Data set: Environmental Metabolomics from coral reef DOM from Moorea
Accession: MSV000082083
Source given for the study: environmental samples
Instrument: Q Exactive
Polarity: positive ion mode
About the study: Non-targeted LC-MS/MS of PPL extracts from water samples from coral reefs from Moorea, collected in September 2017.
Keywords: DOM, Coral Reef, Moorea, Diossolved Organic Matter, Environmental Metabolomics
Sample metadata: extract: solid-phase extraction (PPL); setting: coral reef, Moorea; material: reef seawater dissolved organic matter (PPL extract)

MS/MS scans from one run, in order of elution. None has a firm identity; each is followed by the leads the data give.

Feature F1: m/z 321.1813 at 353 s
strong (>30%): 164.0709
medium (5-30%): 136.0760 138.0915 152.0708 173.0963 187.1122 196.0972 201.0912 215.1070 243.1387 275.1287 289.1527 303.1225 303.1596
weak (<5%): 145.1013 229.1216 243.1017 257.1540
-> Tentative composition C17H25N2O4+.
Fragment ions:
- 275.1287 C16H19O4+ (CH6N2 lost)
- 243.1387 C16H19O2+ (CH6N2O2 lost)
- 243.1017 C15H15O3+ (C2H10N2O lost)
- 215.1070 C14H15O2+
- 201.0912 C13H13O2+
- 196.0972 C10H14NO3+
- 187.1122 C13H15O+
- 173.0963 C12H13O+
- 164.0709 C9H10NO2+
- 152.0708 C8H10NO2+
- 145.1013 C11H13+
- 138.0915 C8H12NO+
- 136.0760 C8H10NO+

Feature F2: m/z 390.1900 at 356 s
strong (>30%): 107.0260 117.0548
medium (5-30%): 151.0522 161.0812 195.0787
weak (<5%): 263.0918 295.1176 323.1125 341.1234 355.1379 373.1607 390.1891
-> Tentatively COC(=O)COCCOCCOCCOCCOCCOCCCl (C15H29ClO8, [M+NH4]+). Likely class: Carboxylic acids and derivatives.
Candidates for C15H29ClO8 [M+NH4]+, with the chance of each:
- COC(=O)COCCOCCOCCOCCOCCOCCCl 0.63
- O=C(O)CCOCCOCCOCCOCCOCCOCCCl 0.06
- other 0.31
Fragment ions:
- 390.1891 precursor
- 195.0787 C8H16ClO3+
- 161.0812 C7H13O4+
- 151.0522 C6H12ClO2+
- 117.0548 C5H9O3+
- 107.0260 C4H8ClO+

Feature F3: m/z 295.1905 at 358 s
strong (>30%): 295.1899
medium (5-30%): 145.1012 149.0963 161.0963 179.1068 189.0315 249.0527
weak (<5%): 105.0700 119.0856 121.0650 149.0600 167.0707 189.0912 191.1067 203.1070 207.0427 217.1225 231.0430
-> Likely formula C17H26O4 ([M+H]+, ion C17H27O4+).
Fragment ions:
- 295.1899 precursor
- 217.1225 C14H17O2+ (C3H10O2 lost)
- 191.1067 C12H15O2+
- 179.1068 C11H15O2+
- 167.0707 C9H11O3+
- 161.0963 C11H13O+
- 149.0963 C10H13O+
- 149.0600 C9H9O2+
- 145.1012 C11H13+
- 121.0650 C8H9O+
- 119.0856 C9H11+
- 105.0700 C8H9+

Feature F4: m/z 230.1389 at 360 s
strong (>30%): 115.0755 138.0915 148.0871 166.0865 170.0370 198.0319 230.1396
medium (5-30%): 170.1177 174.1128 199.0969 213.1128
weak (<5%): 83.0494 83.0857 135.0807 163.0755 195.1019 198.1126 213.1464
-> Ion formula C11H20NO4+; adduct and structure open.

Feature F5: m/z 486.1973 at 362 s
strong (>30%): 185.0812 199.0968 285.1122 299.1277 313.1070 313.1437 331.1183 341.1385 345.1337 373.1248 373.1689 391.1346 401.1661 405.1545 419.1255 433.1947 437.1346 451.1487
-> Tentative composition C22H32NO11+.
Fragment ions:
- 433.1947 C19H31NO10+•
- 405.1545 C21H25O8+ (CH7NO3 lost)
- 345.1337 C19H21O6+
- 341.1385 C20H21O5+
- 313.1437 C19H21O4+
- 199.0968 C10H15O4+
- 185.0812 C9H13O4+

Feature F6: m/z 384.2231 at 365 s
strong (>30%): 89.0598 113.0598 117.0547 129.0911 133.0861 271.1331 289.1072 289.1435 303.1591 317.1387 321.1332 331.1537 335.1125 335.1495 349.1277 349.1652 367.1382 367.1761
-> Ion formula C16H34NO9+; adduct and structure open. A better scan would help confirm this. Much of the strong signal is not assigned to this ion.

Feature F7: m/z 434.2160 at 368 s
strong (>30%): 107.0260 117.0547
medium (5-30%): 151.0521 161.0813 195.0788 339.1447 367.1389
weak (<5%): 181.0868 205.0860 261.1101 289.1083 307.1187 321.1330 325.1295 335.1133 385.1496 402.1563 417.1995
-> Tentatively COC(=O)COCCOCCOCCOCCOCCOCCOCCCl (C17H33ClO9, [M+NH4]+). Likely class: Carboxylic acids and derivatives.
Candidates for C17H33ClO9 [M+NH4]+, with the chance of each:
- COC(=O)COCCOCCOCCOCCOCCOCCOCCCl 0.60
- O=C(O)CCOCCOCCOCCOCCOCCOCCOCCCl 0.04
- other 0.36
Fragment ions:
- 195.0788 C8H16ClO3+
- 161.0813 C7H13O4+
- 151.0521 C6H12ClO2+
- 117.0547 C5H9O3+
- 107.0260 C4H8ClO+

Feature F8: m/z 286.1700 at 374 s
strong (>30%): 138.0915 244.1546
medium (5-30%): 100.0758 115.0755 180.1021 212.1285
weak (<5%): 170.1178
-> Fragments with one fitting formula: 138.0915 C8H12NO+, 100.0758 C5H10NO+.

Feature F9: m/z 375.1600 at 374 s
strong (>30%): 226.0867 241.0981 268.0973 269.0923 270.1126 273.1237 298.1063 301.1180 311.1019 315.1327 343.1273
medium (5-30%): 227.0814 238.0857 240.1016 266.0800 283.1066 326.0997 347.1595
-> Reads as metal adduct ion.

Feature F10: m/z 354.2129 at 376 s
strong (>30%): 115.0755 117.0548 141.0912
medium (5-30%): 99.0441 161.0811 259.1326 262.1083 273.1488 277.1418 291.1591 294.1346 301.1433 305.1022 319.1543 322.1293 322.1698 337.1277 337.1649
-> Likely formula C15H28O8 ([M+NH4]+, ion C15H32NO8+).
Fragment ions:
- 161.0811 C7H13O4+
- 141.0912 C8H13O2+
- 117.0548 C5H9O3+
- 115.0755 C6H11O2+
- 99.0441 C5H7O2+

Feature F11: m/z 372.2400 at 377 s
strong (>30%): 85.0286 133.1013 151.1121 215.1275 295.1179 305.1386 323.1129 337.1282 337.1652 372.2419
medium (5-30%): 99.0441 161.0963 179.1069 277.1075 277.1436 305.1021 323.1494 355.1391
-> Fragments with one fitting formula: 151.1121 C10H15O+, 133.1013 C10H13+, 99.0441 C5H7O2+, 85.0286 C4H5O2+.

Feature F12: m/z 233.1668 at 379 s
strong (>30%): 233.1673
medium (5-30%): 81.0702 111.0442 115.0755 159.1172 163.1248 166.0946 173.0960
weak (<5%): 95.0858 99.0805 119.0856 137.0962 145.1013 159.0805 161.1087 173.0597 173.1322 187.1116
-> Fragments with one fitting formula: 173.0960 C12H13O+, 159.1172 C12H15+, 145.1013 C11H13+, 137.0962 C9H13O+, 119.0856 C9H11+, 99.0805 C6H11O+, 95.0858 C7H11+, 81.0702 C6H9+.

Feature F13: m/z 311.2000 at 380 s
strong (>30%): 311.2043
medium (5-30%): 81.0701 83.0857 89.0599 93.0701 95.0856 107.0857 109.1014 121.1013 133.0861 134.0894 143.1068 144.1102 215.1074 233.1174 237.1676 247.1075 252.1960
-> Fragments with one fitting formula: 143.1068 C8H15O2+, 133.0861 C6H13O3+, 121.1013 C9H13+, 109.1014 C8H13+, 107.0857 C8H11+, 95.0856 C7H11+, 93.0701 C7H9+, 89.0599 C4H9O2+, 83.0857 C6H11+, 81.0701 C6H9+. Commonly read as 133.0861 (polyethylene glycol unit), 89.0599 (polyethylene glycol unit), though other structures fit.

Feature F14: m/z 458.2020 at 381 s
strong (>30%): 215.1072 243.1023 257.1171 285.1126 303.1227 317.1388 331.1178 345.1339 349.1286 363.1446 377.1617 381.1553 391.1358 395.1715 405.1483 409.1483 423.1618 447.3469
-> Likely formula C21H28O10 ([M+NH4]+, ion C21H32NO10+).
Fragment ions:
- 395.1715 C20H27O8+ (CH5NO2 lost)
- 381.1553 C19H25O8+ (C2H7NO2 lost)
- 363.1446 C19H23O7+ (C2H9NO3 lost)
- 349.1286 C18H21O7+
- 345.1339 C19H21O6+
- 331.1178 C18H19O6+
- 317.1388 C18H21O5+
- 243.1023 C15H15O3+
- 215.1072 C14H15O2+

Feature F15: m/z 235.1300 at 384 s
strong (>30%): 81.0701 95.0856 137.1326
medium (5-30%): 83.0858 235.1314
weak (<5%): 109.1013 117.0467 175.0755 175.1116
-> Tentative composition C12H20NaO3+. The call may need more than this one scan.
Fragment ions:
- 235.1314 precursor
- 137.1326 C10H17+ (C2H3NaO3 lost)
- 95.0856 C7H11+
- 83.0858 C6H11+
- 81.0701 C6H9+

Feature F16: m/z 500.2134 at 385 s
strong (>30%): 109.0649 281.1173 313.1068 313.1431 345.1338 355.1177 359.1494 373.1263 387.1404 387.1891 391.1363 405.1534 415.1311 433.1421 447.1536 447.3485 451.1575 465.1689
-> Ion formula C23H34NO11+; adduct and structure open. A better scan would help confirm this.

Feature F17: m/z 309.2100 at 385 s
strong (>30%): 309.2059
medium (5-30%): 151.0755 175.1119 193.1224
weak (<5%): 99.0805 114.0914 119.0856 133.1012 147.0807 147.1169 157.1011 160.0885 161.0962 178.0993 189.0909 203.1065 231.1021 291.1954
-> Fragments with one fitting formula: 147.1169 C11H15+, 99.0805 C6H11O+.

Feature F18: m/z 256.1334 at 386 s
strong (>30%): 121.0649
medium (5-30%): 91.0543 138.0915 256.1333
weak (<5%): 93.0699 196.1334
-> Tentatively N-[2-(4-hydroxyphenyl)ethyl]-2-phenylacetamide, O=C(Cc1ccccc1)NCCc1ccc(O)cc1 (C16H17NO2, [M+H]+).
Candidates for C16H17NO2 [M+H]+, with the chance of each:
- N-[2-(4-hydroxyphenyl)ethyl]-2-phenylacetamide, O=C(Cc1ccccc1)NCCc1ccc(O)cc1 0.67
- other 0.33
Fragment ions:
- 256.1333 precursor
- 138.0915 C8H12NO+
- 121.0649 C8H9O+
- 91.0543 C7H7+

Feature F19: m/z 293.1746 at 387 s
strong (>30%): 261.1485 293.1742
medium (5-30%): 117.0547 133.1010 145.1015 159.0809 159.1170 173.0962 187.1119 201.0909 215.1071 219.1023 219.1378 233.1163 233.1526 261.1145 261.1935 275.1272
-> Tentative composition C17H25O4+.
Fragment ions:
- 293.1742 precursor
- 261.1485 C16H21O3+ (CH4O lost)
- 219.1378 C14H19O2+ (C3H6O2 lost)
- 219.1023 C13H15O3+ (C4H10O lost)
- 215.1071 C14H15O2+ (C3H10O2 lost)
- 187.1119 C13H15O+
- 173.0962 C12H13O+
- 159.1170 C12H15+
- 159.0809 C11H11O+
- 145.1015 C11H13+
- 133.1010 C10H13+
- 117.0547 C5H9O3+

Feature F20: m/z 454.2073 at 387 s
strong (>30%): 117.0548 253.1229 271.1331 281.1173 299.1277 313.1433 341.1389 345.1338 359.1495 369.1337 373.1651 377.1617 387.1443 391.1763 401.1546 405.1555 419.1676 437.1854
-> Ion formula C22H32NO9+; adduct and structure open.
Fragment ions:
- 405.1555 C21H25O8+ (CH7NO lost)
- 391.1763 C21H27O7+ (CH5NO2 lost)
- 387.1443 C21H23O7+ (CH9NO2 lost)
- 373.1651 C21H25O6+ (CH7NO3 lost)
- 369.1337 C21H21O6+ (CH11NO3 lost)
- 359.1495 C20H23O6+ (C2H9NO3 lost)
- 345.1338 C19H21O6+
- 341.1389 C20H21O5+
- 313.1433 C19H21O4+
- 271.1331 C17H19O3+
- 117.0548 C5H9O3+

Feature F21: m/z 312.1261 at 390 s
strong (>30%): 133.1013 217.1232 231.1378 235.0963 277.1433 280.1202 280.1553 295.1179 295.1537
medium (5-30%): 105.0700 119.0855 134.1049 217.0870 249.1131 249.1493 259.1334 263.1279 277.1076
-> Ion formula C15H22NO4S+; adduct and structure open. A better scan would help confirm this.
Fragment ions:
- 280.1553 C15H22NO4+ (S lost)
- 263.1279 C15H19O4+ (H3NS lost)
- 249.1493 C15H21O3+ (HNOS lost)
- 249.1131 C14H17O4+ (CH5NS lost)
- 235.0963 C13H15O4+ (C2H7NS lost)
- 231.1378 C15H19O2+ (H3NO2S lost)
- 217.1232 C14H17O2+ (CH5NO2S lost)
- 217.0870 C13H13O3+ (C2H9NOS lost)
- 133.1013 C10H13+
- 119.0855 C9H11+
- 105.0700 C8H9+

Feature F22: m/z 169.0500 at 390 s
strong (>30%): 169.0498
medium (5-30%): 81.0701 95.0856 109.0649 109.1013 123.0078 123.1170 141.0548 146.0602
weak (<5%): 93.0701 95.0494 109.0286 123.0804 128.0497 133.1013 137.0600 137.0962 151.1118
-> Likely formula C8H8O4 ([M+H]+, ion C8H9O4+).

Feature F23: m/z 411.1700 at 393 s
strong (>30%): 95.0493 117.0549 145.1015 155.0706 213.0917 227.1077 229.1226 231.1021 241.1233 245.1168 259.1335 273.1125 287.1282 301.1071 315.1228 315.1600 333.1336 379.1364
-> Probably not a sample metabolite as such: calcium adduct ion, CaC16H34NO6Cl+.

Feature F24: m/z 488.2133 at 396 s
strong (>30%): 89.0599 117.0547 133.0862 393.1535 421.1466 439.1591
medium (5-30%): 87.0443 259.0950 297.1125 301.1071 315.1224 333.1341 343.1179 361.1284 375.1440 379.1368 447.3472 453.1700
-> Likely formula C22H30O11 ([M+NH4]+, ion C22H34NO11+).
Fragment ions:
- 375.1440 C20H23O7+
- 361.1284 C19H21O7+
- 343.1179 C19H19O6+
- 133.0862 C6H13O3+
- 117.0547 C5H9O3+
- 89.0599 C4H9O2+
- 87.0443 C4H7O2+

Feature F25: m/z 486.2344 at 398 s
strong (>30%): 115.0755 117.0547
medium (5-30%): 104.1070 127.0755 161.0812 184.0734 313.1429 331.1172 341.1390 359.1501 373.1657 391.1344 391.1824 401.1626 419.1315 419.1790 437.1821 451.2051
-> Likely formula C23H32O10 ([M+NH4]+, ion C23H36NO10+). A better scan would help confirm this.
Fragment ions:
- 437.1821 C22H29O9+ (CH7NO lost)
- 419.1790 C18H29NO10+•
- 373.1657 C21H25O6+
- 359.1501 C20H23O6+
- 341.1390 C20H21O5+
- 184.0734 C9H12O4+•
- 161.0812 C7H13O4+
- 127.0755 C7H11O2+
- 117.0547 C5H9O3+
- 115.0755 C6H11O2+
